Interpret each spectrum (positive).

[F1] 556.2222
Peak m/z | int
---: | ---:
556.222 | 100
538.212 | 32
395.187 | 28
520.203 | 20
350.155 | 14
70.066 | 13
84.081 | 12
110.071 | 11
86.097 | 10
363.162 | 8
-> Precursor loses H2O to 538.212, 2 H2O to 520.203. By mass alone: 110.071 C5H8N3+, 86.097 C5H12N+, 84.081 C5H10N+, 70.066 C4H8N+. Possible markers: 110.071 (histidine immonium), 84.081 (lysine or pipecolate immonium), 70.066 (proline immonium). No formula scored well. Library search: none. Retention time: 347 s.

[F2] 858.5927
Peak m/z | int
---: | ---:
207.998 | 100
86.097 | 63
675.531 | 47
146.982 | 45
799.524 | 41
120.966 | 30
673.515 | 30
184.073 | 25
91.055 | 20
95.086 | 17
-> A weak lead: PC 40:6, C48H84NO8P, [M+Na]+. The selected precursor is its M+2 isotope peak. Retention time: 333 s.

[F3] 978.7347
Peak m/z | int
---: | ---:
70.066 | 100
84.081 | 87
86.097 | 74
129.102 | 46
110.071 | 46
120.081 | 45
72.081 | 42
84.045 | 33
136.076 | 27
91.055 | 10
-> By mass alone: 120.081 C8H10N+, 110.071 C5H8N3+, 91.055 C7H7+, 86.097 C5H12N+, 84.081 C5H10N+, 84.045 C4H6NO+, 72.081 C4H10N+, 70.066 C4H8N+. Possible markers: 120.081 (phenylalanine immonium), 110.071 (histidine immonium), 86.097 (leucine or isoleucine immonium). No formula scored well. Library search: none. Retention time: 356 s.

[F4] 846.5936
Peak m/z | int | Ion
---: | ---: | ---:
86.097 | 100 | C5H12N+
184.073 | 72 | 
146.982 | 59 | C2H5NaO4P+
787.522 | 46 | 
663.531 | 46 | 
846.602 | 37 | precursor
67.055 | 22 | C5H7+
95.086 | 19 | C7H11+
71.074 | 18 | 
81.070 | 17 | C6H9+
-> Ion formula probably C47H86NNaO8P+. Retention time: 335 s.

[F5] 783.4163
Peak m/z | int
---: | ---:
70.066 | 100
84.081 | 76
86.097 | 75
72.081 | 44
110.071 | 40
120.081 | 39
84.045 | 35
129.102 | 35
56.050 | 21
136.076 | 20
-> By mass alone: 120.081 C8H10N+, 110.071 C5H8N3+, 86.097 C5H12N+, 84.081 C5H10N+, 84.045 C4H6NO+, 72.081 C4H10N+, 70.066 C4H8N+, 56.050 C3H6N+. Possible markers: 120.081 (phenylalanine immonium), 110.071 (histidine immonium), 84.081 (lysine or pipecolate immonium). No formula scored well. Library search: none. Retention time: 353 s.

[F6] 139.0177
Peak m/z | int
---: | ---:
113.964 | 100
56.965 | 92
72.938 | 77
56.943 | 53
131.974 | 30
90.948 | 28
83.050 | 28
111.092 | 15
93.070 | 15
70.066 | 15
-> Reads as inorganic or metal-containing ion. Retention time: 353 s.

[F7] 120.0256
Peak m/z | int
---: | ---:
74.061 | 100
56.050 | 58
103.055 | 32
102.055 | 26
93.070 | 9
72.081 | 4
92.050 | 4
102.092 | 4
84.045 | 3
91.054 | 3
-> No formula scored well. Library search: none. Retention time: 345 s.

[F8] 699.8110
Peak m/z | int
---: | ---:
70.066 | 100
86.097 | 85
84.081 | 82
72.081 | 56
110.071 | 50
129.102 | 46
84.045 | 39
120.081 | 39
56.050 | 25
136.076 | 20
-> By mass alone: 120.081 C8H10N+, 110.071 C5H8N3+, 86.097 C5H12N+, 84.081 C5H10N+, 84.045 C4H6NO+, 72.081 C4H10N+, 70.066 C4H8N+, 56.050 C3H6N+. Possible markers: 120.081 (phenylalanine immonium), 110.071 (histidine immonium), 84.081 (lysine or pipecolate immonium). No formula scored well. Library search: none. Retention time: 352 s.

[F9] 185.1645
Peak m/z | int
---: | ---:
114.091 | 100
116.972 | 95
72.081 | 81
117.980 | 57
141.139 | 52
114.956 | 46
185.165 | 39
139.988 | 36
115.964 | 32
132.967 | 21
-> Ion formula probably C10H21N2O+. Much of the strong signal is not assigned to this ion. Retention time: 310 s.

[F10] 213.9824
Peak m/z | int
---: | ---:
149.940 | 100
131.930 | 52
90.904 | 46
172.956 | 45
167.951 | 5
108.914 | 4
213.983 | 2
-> Reads as inorganic or metal-containing ion. Retention time: 358 s.

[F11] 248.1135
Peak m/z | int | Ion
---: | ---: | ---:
161.082 | 100 | C8H9N4+ (C3H5NO2 lost)
179.092 | 82 | C8H11N4O+ (C3H3NO lost)
137.082 | 64 | C6H9N4+
220.119 | 33 | 
202.109 | 22 | C10H12N5+ (CH2O2 lost)
95.061 | 20 | C5H7N2+
207.087 | 19 | C9H11N4O2+ (C2H3N lost)
124.087 | 18 | C6H10N3+
120.056 | 17 | C6H6N3+
125.091 | 10 | 
-> Ion formula probably C11H14N5O2+. Retention time: 321 s.

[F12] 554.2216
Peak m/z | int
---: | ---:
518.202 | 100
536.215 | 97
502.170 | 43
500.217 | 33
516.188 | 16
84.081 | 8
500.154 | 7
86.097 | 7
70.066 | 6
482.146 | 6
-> Precursor loses H2O to 536.215, 2 H2O to 518.202. Tentative formulas, best first: C26H36NO12+, score 0.70. If C26H36NO12+: assigned ions: 536.215 C26H34NO11+, 518.202 C26H32NO10+, 502.170 C25H28NO10+. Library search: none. Retention time: 354 s.

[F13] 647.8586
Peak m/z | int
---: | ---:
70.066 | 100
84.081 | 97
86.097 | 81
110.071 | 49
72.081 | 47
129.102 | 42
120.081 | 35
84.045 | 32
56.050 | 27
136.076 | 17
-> By mass alone: 120.081 C8H10N+, 110.071 C5H8N3+, 86.097 C5H12N+, 84.081 C5H10N+, 84.045 C4H6NO+, 72.081 C4H10N+, 70.066 C4H8N+, 56.050 C3H6N+. Possible markers: 120.081 (phenylalanine immonium), 110.071 (histidine immonium), 86.097 (leucine or isoleucine immonium). No formula scored well. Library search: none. Retention time: 357 s.

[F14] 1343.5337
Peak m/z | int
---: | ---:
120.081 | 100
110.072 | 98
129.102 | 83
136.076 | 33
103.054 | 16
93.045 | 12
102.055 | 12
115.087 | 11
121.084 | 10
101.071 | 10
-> By mass alone: 120.081 C8H10N+, 115.087 C5H11N2O+, 110.072 C5H8N3+, 103.054 C8H7+, 102.055 C4H8NO2+, 101.071 C4H9N2O+, 93.045 C5H5N2+. Possible markers: 120.081 (phenylalanine immonium), 110.072 (histidine immonium). No formula scored well. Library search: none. Retention time: 362 s.

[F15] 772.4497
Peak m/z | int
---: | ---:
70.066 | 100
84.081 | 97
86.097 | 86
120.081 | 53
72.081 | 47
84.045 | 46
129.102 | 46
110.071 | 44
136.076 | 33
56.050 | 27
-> By mass alone: 120.081 C8H10N+, 110.071 C5H8N3+, 86.097 C5H12N+, 84.081 C5H10N+, 84.045 C4H6NO+, 72.081 C4H10N+, 70.066 C4H8N+, 56.050 C3H6N+. Possible markers: 120.081 (phenylalanine immonium), 110.071 (histidine immonium), 86.097 (leucine or isoleucine immonium). No formula scored well. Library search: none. Retention time: 363 s.

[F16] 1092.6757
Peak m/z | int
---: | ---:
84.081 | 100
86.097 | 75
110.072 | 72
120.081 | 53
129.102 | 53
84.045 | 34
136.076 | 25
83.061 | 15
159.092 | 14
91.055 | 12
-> By mass alone: 159.092 C10H11N2+, 120.081 C8H10N+, 110.072 C5H8N3+, 91.055 C7H7+, 86.097 C5H12N+, 84.081 C5H10N+, 84.045 C4H6NO+, 83.061 C4H7N2+. Possible markers: 120.081 (phenylalanine immonium), 110.072 (histidine immonium), 86.097 (leucine or isoleucine immonium). No formula scored well. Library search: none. Retention time: 354 s.

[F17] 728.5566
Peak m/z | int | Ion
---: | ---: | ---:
339.289 | 100 | C21H39O3+
81.070 | 55 | C6H9+
67.055 | 54 | C5H7+
69.071 | 54 | C5H9+
337.273 | 48 | C21H37O3+
95.086 | 47 | C7H11+
55.055 | 40 | C4H7+
184.073 | 39 | C5H15NO4P+
83.086 | 38 | C6H11+
587.546 | 37 | 
-> C41H79NO7P+; most likely C41H78NO7P as [M+H]+. No structure assigned. Retention time: 336 s.

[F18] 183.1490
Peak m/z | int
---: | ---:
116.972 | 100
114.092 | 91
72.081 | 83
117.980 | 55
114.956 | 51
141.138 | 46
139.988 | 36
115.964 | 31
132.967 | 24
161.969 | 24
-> The ion is C10H19N2O+. This scan alone may not settle the call. Much of the strong signal is not assigned to this ion. Retention time: 321 s.

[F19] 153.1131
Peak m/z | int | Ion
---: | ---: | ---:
83.050 | 100 | 
112.087 | 73 | C5H10N3+ (C2H3N lost)
110.071 | 50 | C5H8N3+ (C2H5N lost)
111.080 | 49 | 
153.113 | 48 | precursor
110.035 | 27 | 
93.070 | 25 | 
136.087 | 23 | C7H10N3+ (NH3 lost)
70.066 | 23 | C4H8N+ (C3H5N3 lost)
79.055 | 23 | 
-> The ion is C7H13N4+. Retention time: 319 s.

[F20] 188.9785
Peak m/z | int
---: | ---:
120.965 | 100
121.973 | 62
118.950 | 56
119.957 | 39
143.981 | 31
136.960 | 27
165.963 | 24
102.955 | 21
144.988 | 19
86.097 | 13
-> Reads as inorganic or metal-containing ion. Retention time: 347 s.

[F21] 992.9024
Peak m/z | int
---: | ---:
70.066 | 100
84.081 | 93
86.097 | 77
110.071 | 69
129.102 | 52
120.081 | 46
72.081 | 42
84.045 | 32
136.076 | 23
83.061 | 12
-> By mass alone: 120.081 C8H10N+, 110.071 C5H8N3+, 86.097 C5H12N+, 84.081 C5H10N+, 84.045 C4H6NO+, 83.061 C4H7N2+, 72.081 C4H10N+, 70.066 C4H8N+. Possible markers: 120.081 (phenylalanine immonium), 110.071 (histidine immonium), 86.097 (leucine or isoleucine immonium). No formula scored well. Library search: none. Retention time: 355 s.

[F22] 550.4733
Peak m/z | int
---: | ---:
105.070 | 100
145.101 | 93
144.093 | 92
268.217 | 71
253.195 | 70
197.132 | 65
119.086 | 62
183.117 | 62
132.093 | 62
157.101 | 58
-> By mass alone: 157.101 C12H13+, 145.101 C11H13+, 119.086 C9H11+, 105.070 C8H9+. Tentative formulas, best first: C36H60N3O+, score 0.11; C34H65NO2P+, score 0.10. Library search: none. Retention time: 293 s.

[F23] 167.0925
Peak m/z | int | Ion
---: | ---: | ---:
125.082 | 100 | C5H9N4+ (C2H2O lost)
125.107 | 10 | 
167.092 | 10 | precursor
139.123 | 3 | 
84.056 | 2 | 
-> C7H11N4O+; most likely C7H10N4O as [M+H]+. No structure assigned. Retention time: 326 s.
Ranked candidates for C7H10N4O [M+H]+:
CC(=O)Nc1nc(C)nc(C)n1 (in silico), p=7%
CC(=O)Nc1nnc(C)c(C)n1 (in silico), p=5%
something else, p=88%

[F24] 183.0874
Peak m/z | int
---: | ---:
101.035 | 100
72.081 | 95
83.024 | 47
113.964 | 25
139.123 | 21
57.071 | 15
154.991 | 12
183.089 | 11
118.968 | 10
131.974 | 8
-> Tentative formulas, best first: C7H11N4O2+, score 0.75. The first would be C7H10N4O2 as [M+H]+. If C7H11N4O2+: assigned ions: 101.035 C3H5N2O2+, 83.024 C3H3N2O+, 72.081 C4H10N+, 57.071 C4H9+. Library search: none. Retention time: 318 s.

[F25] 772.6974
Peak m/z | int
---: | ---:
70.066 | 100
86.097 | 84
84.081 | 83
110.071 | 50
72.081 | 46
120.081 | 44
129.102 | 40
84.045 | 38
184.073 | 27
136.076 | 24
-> By mass alone: 120.081 C8H10N+, 110.071 C5H8N3+, 86.097 C5H12N+, 84.081 C5H10N+, 84.045 C4H6NO+, 72.081 C4H10N+, 70.066 C4H8N+. Possible markers: 120.081 (phenylalanine immonium), 110.071 (histidine immonium), 84.081 (lysine or pipecolate immonium). No formula scored well. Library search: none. Retention time: 351 s.

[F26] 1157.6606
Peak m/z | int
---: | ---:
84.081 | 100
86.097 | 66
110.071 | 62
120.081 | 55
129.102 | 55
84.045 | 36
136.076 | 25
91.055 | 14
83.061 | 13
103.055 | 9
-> By mass alone: 120.081 C8H10N+, 110.071 C5H8N3+, 103.055 C8H7+, 91.055 C7H7+, 86.097 C5H12N+, 84.081 C5H10N+, 84.045 C4H6NO+, 83.061 C4H7N2+. Possible markers: 120.081 (phenylalanine immonium), 110.071 (histidine immonium), 86.097 (leucine or isoleucine immonium). No formula scored well. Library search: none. Retention time: 356 s.

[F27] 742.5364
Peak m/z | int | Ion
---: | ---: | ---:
70.066 | 100 | C4H8N+
601.518 | 88 | C39H69O4+
86.097 | 79 | C5H12N+
84.081 | 75 | C5H10N+
110.071 | 51 | 
72.081 | 48 | C4H10N+
120.081 | 42 | C8H10N+
129.102 | 38 | 
84.045 | 38 | C4H6NO+
67.055 | 32 | C5H7+
-> Ion formula probably C41H77NO8P+. Retention time: 349 s.

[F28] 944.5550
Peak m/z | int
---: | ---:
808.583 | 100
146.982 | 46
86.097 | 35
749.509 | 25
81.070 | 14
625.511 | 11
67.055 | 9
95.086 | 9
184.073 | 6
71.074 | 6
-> By mass alone: 95.086 C7H11+, 86.097 C5H12N+, 81.070 C6H9+, 67.055 C5H7+. No formula scored well. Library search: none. Retention time: 335 s.

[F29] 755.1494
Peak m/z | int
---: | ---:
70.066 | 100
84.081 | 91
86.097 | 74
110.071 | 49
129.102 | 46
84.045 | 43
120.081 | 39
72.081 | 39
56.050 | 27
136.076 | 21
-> By mass alone: 120.081 C8H10N+, 110.071 C5H8N3+, 86.097 C5H12N+, 84.081 C5H10N+, 84.045 C4H6NO+, 72.081 C4H10N+, 70.066 C4H8N+, 56.050 C3H6N+. Possible markers: 120.081 (phenylalanine immonium), 110.071 (histidine immonium), 86.097 (leucine or isoleucine immonium). No formula scored well. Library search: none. Retention time: 363 s.

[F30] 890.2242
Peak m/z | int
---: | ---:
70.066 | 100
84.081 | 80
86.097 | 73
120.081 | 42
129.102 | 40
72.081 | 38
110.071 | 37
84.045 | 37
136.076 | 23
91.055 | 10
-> By mass alone: 120.081 C8H10N+, 110.071 C5H8N3+, 91.055 C7H7+, 86.097 C5H12N+, 84.081 C5H10N+, 84.045 C4H6NO+, 72.081 C4H10N+, 70.066 C4H8N+. Possible markers: 120.081 (phenylalanine immonium), 110.071 (histidine immonium), 86.097 (leucine or isoleucine immonium). No formula scored well. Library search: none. Retention time: 364 s.

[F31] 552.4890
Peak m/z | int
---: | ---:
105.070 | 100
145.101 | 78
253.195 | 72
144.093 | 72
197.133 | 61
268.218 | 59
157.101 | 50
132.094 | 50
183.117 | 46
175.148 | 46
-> By mass alone: 157.101 C12H13+, 145.101 C11H13+, 105.070 C8H9+. Tentative formulas, best first: C34H67NO2P+, score 0.09. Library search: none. Retention time: 304 s.

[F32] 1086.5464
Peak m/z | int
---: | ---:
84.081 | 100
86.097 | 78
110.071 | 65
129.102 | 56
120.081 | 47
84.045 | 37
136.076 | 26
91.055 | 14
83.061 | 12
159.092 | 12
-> By mass alone: 159.092 C10H11N2+, 120.081 C8H10N+, 110.071 C5H8N3+, 91.055 C7H7+, 86.097 C5H12N+, 84.081 C5H10N+, 84.045 C4H6NO+, 83.061 C4H7N2+. Possible markers: 120.081 (phenylalanine immonium), 110.071 (histidine immonium), 84.081 (lysine or pipecolate immonium). No formula scored well. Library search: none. Retention time: 352 s.

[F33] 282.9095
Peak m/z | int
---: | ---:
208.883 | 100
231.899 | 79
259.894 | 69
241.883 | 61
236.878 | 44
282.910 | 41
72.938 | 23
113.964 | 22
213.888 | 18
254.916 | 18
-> Reads as inorganic or metal-containing ion. Retention time: 357 s.

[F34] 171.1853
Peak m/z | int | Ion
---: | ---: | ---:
100.112 | 100 | C6H14N+ (C4H9N lost)
84.045 | 23 | 
130.050 | 19 | 
72.045 | 13 | 
89.071 | 12 | 
72.081 | 10 | C4H10N+ (C6H13N lost)
171.185 | 7 | precursor
55.055 | 5 | C4H7+
128.143 | 5 | C8H18N+ (C2H5N lost)
142.146 | 4 | 
-> C10H23N2+; most likely C10H22N2 as [M+H]+. No structure assigned. Retention time: 336 s.

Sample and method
Sample origin: Golden Syrian hamster
Instrument: Q Exactive Plus
Study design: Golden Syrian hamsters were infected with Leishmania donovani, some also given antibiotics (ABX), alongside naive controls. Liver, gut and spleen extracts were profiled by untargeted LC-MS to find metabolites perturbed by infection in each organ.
Sample: method: C8 column, positive mode, Q Exactive Plus; health: uninfected; material: liver; treatment: no antibiotics
Data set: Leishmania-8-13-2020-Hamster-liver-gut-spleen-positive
